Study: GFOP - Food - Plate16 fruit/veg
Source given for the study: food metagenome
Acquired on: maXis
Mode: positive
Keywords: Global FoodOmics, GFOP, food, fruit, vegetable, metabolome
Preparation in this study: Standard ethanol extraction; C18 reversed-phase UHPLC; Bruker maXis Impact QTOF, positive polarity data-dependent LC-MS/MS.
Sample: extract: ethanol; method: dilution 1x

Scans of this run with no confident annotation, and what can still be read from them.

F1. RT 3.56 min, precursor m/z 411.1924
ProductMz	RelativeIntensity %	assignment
110.0236	70.8	C5H4NO2+
128.0702	39.7	C6H10NO2+
147.0443	100.0	C9H7O2+
152.0707	70.4	C8H10NO2+
169.0975	38.1	C8H13N2O2+
177.0535	20.0
188.0925	57.9	C8H14NO4+
218.1186	13.2	C13H16NO2+
353.1855	22.9	C21H25N2O3+
411.1975	15.7
Interpretation: C23H27N2O5+; most likely C23H26N2O5 as [M+H]+. No structure assigned. This scan alone may not settle the call.

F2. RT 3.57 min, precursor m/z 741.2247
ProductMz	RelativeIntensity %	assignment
283.0600	43.0	C16H11O5+
303.0487	23.4
313.0711	100.0	C17H13O6+
337.0713	67.8	C19H13O6+
367.0807	46.8	C20H15O7+
379.0810	33.4	C21H15O7+
397.0918	57.9	C21H17O8+
415.1015	83.6	C21H19O9+
416.1064	18.7
433.1129	30.4	C21H21O10+
Interpretation: [M+H]+ of C33H40O19; a weak lead is 7-O-[alpha-rhamnosyl-(1->2)-glucosyl]isovitexin, CC1OC(OC2C(Oc3cc4oc(-c5ccc(O)cc5)cc(=O)c4c(O)c3C3OC(CO)C(O)C(O)C3O)OC(CO)C(O)C2O)C(O)C(O)C1O or something close to it. Class: Flavonoids.

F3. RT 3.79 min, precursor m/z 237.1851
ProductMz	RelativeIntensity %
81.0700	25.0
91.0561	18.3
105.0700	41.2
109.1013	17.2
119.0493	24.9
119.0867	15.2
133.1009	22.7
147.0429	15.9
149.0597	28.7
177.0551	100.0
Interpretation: Ion formula C15H25O2+; adduct and structure open.

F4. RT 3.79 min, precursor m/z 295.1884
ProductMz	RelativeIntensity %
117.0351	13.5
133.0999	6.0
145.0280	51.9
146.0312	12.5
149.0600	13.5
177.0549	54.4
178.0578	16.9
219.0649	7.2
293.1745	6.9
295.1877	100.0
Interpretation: Unknown.

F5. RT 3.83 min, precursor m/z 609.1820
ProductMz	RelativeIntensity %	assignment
313.0706	45.7	C17H13O6+
343.0814	100.0	C18H15O7+
344.0845	20.1
367.0816	43.6	C20H15O7+
397.0921	23.1	C21H17O8+
409.0918	26.1
427.1025	40.6	C22H19O9+
445.1131	42.7	C22H21O10+
463.1239	58.1	C22H23O11+
464.1273	15.9
Interpretation: [M+H]+ of C28H32O15; a weak lead is Diosmetin 8-C-(2''-rhamnosylglucoside), COc1ccc(-c2cc(=O)c3c(O)cc(O)c(C4OC(CO)C(O)C(O)C4OC4OC(C)C(O)C(O)C4O)c3o2)cc1O or something close to it. Class: Flavonoids.

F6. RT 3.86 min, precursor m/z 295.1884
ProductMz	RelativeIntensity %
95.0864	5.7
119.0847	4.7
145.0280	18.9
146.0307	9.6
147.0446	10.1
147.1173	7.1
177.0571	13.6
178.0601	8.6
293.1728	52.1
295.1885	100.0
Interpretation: Unassigned.

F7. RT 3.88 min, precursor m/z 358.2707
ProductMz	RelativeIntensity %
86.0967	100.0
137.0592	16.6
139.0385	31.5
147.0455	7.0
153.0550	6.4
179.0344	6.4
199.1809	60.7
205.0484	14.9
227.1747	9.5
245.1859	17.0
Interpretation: Low-mass fragments fit 153.0550 C8H9O3+, 86.0967 C5H12N+. Possible markers: 86.0967 (leucine or isoleucine immonium).

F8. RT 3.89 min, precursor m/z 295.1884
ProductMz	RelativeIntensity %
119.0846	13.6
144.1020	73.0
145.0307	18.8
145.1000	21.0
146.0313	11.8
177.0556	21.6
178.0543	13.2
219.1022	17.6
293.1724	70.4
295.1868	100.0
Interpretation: Low-mass fragments fit 144.1020 C7H14NO2+.

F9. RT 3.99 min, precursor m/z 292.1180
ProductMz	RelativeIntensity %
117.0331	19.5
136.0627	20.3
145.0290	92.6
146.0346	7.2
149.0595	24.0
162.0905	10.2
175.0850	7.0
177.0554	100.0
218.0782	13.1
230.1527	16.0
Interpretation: Low-mass fragments fit 117.0331 C8H5O+.

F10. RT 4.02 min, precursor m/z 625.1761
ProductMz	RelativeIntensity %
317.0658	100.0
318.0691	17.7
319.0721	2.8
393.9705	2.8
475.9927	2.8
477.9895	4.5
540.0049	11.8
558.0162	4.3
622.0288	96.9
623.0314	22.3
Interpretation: Ion formula C28H33O16+; adduct and structure open. Much of the strong signal is not assigned to this ion.

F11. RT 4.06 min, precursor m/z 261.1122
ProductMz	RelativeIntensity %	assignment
103.0551	11.1	C8H7+
131.0492	100.0	C9H7O+
132.0531	8.5
147.0436	2.9
159.0436	13.1	C10H7O2+
161.0595	4.8	C10H9O2+
163.0743	2.9
187.0400	3.0
189.0549	94.7	C11H9O3+
190.0568	8.3
Interpretation: [M+H]+ of C15H16O4; a weak lead is Isomeranzin, COc1ccc2ccc(=O)oc2c1CC(=O)C(C)C or something close to it. Class: Coumarins and derivatives.
Candidates, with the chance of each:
  Meranzin, COc1ccc2ccc(=O)oc2c1CC(O)C(C)(C)O as [M+H-H2O]+: 0.13
  Isomeranzin, COc1ccc2ccc(=O)oc2c1CC(=O)C(C)C as [M+H]+: 0.09
  Meranzin, COc1ccc2ccc(=O)oc2c1CC1OC1(C)C as [M+H]+: 0.08
  something else: 0.70

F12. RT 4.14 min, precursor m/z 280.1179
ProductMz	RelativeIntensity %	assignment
74.0246	3.5
88.0400	31.6	C3H6NO2+
91.0547	93.6	C7H7+
92.0577	8.1
99.0077	4.3	C4H3O3+
102.0552	41.7	C4H8NO2+
116.0705	100.0	C5H10NO2+
117.0727	5.8
139.0395	4.8	C7H7O3+
162.0766	38.7	C6H12NO4+
Interpretation: [M+H]+ of C14H17NO5; a weak lead is 4-ethoxy-4-oxo-2-[(2-phenylacetyl)amino]butanoic acid, CCOC(=O)CC(NC(=O)Cc1ccccc1)C(=O)O or something close to it. Class: Carboxylic acids and derivatives.
Candidates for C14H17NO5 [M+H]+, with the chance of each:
  4-ethoxy-4-oxo-2-[(2-phenylacetyl)amino]butanoic acid, CCOC(=O)CC(NC(=O)Cc1ccccc1)C(=O)O: 0.28
  something else: 0.72

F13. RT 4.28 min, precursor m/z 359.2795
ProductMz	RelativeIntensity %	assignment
95.0862	51.9	C7H11+
107.0854	60.9	C8H11+
109.1007	46.6	C8H13+
121.1011	45.5	C9H13+
123.1166	100.0	C9H15+
135.1165	49.9	C10H15+
137.0597	86.5	C8H9O2+
151.0402	78.8
151.1114	57.0	C10H15O+
153.1267	51.3	C10H17O+
Interpretation: C20H39O5+; most likely C20H38O5 as [M+H]+. No structure assigned. Class: Prenol lipids.

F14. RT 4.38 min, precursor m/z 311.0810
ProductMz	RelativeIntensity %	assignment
92.0498	18.6	C6H6N+ from *c1ccc(N)cc1
108.0445	39.8	C6H6NO+
154.0613	10.7	C6H8N3O2+ from *Nc1cc(OC)nc(OC)n1
155.0690	7.7
156.0115	35.2	C6H6NO2S+ from *S(=O)(=O)c1ccc(N)cc1
156.0768	100.0	C6H10N3O2+ from *Nc1cc(OC)nc(OC)n1
173.0577	8.3
218.0229	8.0	C6H8N3O4S+ from *S(=O)(=O)Nc1cc(OC)nc(OC)n1
245.1038	11.3	C12H13N4O2+
311.0808	14.3	precursor
Interpretation: [M+H]+ of C12H14N4O4S, probably Sulfadimethoxine, COc1cc(NS(=O)(=O)c2ccc(N)cc2)nc(OC)n1. Class: Benzene and substituted derivatives.
Candidates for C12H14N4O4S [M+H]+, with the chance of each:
  Sulfadimethoxine, COc1cc(NS(=O)(=O)c2ccc(N)cc2)nc(OC)n1: 0.78
  sulphamoprine, COc1cc(OC)nc(NS(=O)(=O)c2ccc(N)cc2)n1: 0.09
  Sulfadoxine, COc1ncnc(NS(=O)(=O)c2ccc(N)cc2)c1OC: 0.05
  something else: 0.08

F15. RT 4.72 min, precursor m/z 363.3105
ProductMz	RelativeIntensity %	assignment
81.0694	54.6	C6H9+
95.0857	71.5	C7H11+
107.0858	58.1	C8H11+
109.1011	91.5	C8H13+
121.1013	59.1	C9H13+
123.1168	100.0	C9H15+
135.1166	64.7	C10H15+
137.1328	60.8	C10H17+
147.1165	38.6	C11H15+
149.1326	85.3	C11H17+
Interpretation: Best ion formula, uncertain: C20H43O5+.

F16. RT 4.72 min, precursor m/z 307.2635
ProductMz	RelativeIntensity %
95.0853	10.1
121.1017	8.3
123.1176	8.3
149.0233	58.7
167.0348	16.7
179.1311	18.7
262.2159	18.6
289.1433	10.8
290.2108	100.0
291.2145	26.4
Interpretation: Ion formula C20H35O2+; adduct and structure open. This scan alone may not settle the call. Much of the strong signal is not assigned to this ion.

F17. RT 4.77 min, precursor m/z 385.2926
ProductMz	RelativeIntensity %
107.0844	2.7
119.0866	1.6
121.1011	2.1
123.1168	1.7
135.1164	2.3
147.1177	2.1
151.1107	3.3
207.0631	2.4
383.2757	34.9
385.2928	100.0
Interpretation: Low-mass fragments fit 135.1164 C10H15+, 121.1011 C9H13+.

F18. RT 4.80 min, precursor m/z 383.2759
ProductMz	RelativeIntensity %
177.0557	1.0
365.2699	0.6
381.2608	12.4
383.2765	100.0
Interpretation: Best ion formula, uncertain: C20H40NaO5+. This ion alone may not settle the call.

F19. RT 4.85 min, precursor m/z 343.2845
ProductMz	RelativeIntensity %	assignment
81.0702	78.5	C6H9+
93.0703	77.0	C7H9+
95.0860	88.0	C7H11+
107.0856	72.9	C8H11+
109.1016	100.0	C8H13+
119.0854	52.7	C9H11+
121.1012	85.3	C9H13+
123.1175	61.4	C9H15+
135.1171	95.3	C10H15+
137.1319	60.8	C10H17+
Interpretation: C20H39O4+; most likely C20H38O4 as [M+H]+. No structure assigned.

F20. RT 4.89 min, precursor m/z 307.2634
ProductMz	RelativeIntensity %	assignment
81.0702	34.9	C6H9+
93.0702	40.7	C7H9+
95.0856	48.0	C7H11+
107.0855	64.3	C8H11+
109.1013	36.6	C8H13+
121.1011	36.8	C9H13+
123.1167	47.6	C9H15+
134.0594	100.0
139.1111	33.7	C9H15O+
189.0549	85.2
Interpretation: Ion formula C20H35O2+; adduct and structure open.

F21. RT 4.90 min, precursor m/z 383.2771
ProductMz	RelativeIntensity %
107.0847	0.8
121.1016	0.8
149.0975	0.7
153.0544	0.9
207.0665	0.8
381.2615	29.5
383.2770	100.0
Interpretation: Ion formula C20H40NaO5+; adduct and structure open. This ion alone may not settle the call.

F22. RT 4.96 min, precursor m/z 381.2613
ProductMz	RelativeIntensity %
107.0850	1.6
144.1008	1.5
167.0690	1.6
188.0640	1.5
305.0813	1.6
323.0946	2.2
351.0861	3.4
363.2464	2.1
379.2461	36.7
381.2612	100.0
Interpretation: Best ion formula, uncertain: C20H38NaO5+.

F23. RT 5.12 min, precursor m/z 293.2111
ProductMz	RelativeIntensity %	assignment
119.0858	67.4	C9H11+
121.1013	88.8	C9H13+
123.0440	66.8	C7H7O2+
125.0959	76.7	C8H13O+
133.1014	85.8	C10H13+
145.1011	91.1	C11H13+
153.0909	86.0	C9H13O2+
173.1332	100.0	C13H17+
187.1480	70.2	C14H19+
275.2012	96.3	C18H27O2+
Interpretation: C18H29O3+; most likely C18H28O3 as [M+H]+. No structure assigned.
Candidates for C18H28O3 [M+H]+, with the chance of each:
  FA 18:4+1O, CCC=CCC1C(=O)C=CC1CCCCCCCC(=O)O: 0.08
  something else: 0.92

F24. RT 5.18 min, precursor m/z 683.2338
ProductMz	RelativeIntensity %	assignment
145.1014	9.1	C11H13+
173.0960	9.4	C12H13O+
187.1117	12.6	C13H15O+
273.0757	9.0	C15H13O5+
313.0702	100.0	C17H13O6+
314.0731	21.9
337.0705	10.2	C19H13O6+
351.2140	10.7
355.1520	32.8
379.0816	23.2	C21H15O7+
Interpretation: C35H39O14+; most likely C35H38O14 as [M+H]+. No structure assigned.

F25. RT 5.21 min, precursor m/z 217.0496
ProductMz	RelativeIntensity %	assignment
115.0543	2.2
118.0414	6.6
131.0490	3.3
146.0359	9.9
174.0312	35.3	C10H6O3+•
175.0349	3.5
202.0260	100.0	C11H6O4+•
203.0294	8.8
217.0496	16.7	precursor
Interpretation: [M+H]+ of C12H8O4; probably Bergapten, COc1c2ccoc2cc2oc(=O)ccc12 or a near isomer. Class: Coumarins and derivatives.
Candidates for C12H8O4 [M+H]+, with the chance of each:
  Bergapten, COc1c2ccoc2cc2oc(=O)ccc12: 0.46
  methoxsalen, COc1c2occc2cc2ccc(=O)oc12: 0.06
  4-methoxyfuro[2,3-f]chromen-7-one, COc1cc2oc(=O)ccc2c2occc12: 0.06
  something else: 0.42

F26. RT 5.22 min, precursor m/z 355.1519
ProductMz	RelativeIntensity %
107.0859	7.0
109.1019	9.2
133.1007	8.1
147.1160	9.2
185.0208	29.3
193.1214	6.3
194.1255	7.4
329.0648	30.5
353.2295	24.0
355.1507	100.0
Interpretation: Best ion formula, uncertain: C19H24NaO5+.

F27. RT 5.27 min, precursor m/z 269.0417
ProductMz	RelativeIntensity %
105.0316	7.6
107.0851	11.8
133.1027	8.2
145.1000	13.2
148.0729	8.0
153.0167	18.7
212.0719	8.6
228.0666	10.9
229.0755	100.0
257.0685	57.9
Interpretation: Ion formula C13H10NaO5+; adduct and structure open. This ion alone may not settle the call. Much of the strong signal is not assigned to this ion.

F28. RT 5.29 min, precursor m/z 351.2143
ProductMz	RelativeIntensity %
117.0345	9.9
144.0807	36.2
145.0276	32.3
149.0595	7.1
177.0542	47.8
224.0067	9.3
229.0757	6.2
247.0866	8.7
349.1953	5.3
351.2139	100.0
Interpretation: Best ion formula, uncertain: C18H32NaO5+. This spectrum alone may not be enough to confirm it.

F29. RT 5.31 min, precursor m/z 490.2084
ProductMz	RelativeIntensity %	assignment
183.0913	11.7	C12H11N2+
185.1086	2.9
211.0863	100.0	C13H11N2O+
212.0889	14.3
213.1003	6.6
228.0761	27.0	C12H10N3O2+
229.0795	3.7
240.0764	7.4	C13H10N3O2+
375.6772	5.0
438.1541	3.3
Interpretation: Best ion formula, uncertain: C26H28N5O5+.

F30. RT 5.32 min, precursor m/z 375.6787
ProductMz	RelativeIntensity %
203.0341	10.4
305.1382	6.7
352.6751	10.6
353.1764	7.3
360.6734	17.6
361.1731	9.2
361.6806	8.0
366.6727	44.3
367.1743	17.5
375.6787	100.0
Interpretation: No confident match or formula.

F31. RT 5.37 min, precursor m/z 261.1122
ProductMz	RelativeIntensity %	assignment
103.0543	9.2	C8H7+
131.0491	100.0	C9H7O+
132.0528	8.6
159.0442	11.0	C10H7O2+
161.0605	5.2	C10H9O2+
173.0596	2.3
175.0398	2.2
189.0546	86.1	C11H9O3+
190.0576	7.9
201.0550	2.4
Interpretation: [M+H]+ of C15H16O4; a weak lead is Isomeranzin, COc1ccc2ccc(=O)oc2c1CC(=O)C(C)C or something close to it. Class: Coumarins and derivatives.
Candidates, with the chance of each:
  Meranzin, COc1ccc2ccc(=O)oc2c1CC(O)C(C)(C)O as [M+H-H2O]+: 0.13
  Isomeranzin, COc1ccc2ccc(=O)oc2c1CC(=O)C(C)C as [M+H]+: 0.09
  Meranzin, COc1ccc2ccc(=O)oc2c1CC1OC1(C)C as [M+H]+: 0.08
  something else: 0.70

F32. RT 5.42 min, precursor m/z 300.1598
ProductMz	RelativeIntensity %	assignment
134.0353	24.2	C8H6O2+•
134.0603	23.4	C8H8NO+
135.0442	71.5	C8H7O2+
144.0564	19.7	C10H8O+•
175.0392	24.7	C10H7O3+
178.0494	100.0	C9H8NO3+
202.0503	27.3	C11H8NO3+
203.0343	29.6
216.0651	49.4	C12H10NO3+
231.0301	36.0
Interpretation: C18H22NO3+; most likely C18H21NO3 as [M+H]+. No structure assigned.
Candidates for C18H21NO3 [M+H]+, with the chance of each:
  CC(C)=CCCC1(C)C=Cc2c(O)cc3c(c2O1)CNC3=O (in silico): 0.08
  CC(C)=CCCC1(C)C=Cc2c(cc3c(c2O)CNC3=O)O1 (in silico): 0.03
  C=C1Cc2oc(=O)cc(CCCC3(C4CC4)CC3)c2C(=O)N1: 0.03
  something else: 0.86

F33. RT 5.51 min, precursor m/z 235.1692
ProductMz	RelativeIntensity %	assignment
91.0539	30.2	C7H7+
95.0861	25.3	C7H11+
105.0697	66.7	C8H9+
107.0859	25.0	C8H11+
119.0848	54.0	C9H11+
131.0850	31.0	C10H11+
133.1008	49.1	C10H13+
159.1162	36.7	C12H15+
161.1327	83.1	C12H17+
178.1225	100.0
Interpretation: C15H23O2+; most likely C15H22O2 as [M+H]+. No structure assigned.

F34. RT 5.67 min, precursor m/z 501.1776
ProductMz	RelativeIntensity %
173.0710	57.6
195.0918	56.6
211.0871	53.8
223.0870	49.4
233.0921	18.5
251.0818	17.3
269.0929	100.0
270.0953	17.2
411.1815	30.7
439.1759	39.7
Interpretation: Reads as calcium adduct ion (CaC17H36N3O9Cl+).
